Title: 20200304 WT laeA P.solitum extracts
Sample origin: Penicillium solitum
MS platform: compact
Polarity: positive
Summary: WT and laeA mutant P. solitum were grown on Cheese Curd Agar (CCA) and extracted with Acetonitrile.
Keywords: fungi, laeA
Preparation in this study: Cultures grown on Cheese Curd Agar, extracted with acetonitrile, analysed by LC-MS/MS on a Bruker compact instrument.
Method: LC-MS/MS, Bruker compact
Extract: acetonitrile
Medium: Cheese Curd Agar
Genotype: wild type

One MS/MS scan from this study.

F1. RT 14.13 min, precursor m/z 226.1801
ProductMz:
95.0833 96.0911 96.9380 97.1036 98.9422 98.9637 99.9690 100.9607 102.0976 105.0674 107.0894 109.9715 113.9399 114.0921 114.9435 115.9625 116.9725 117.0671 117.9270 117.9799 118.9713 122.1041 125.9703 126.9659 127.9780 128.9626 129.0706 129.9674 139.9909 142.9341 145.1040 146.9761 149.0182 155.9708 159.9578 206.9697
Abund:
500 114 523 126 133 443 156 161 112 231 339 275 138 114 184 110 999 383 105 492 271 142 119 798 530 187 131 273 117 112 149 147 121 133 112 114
Tentative composition C13H24NO2+. This scan alone may not settle the call. Some main peaks are unassigned, so the spectrum may be mixed.
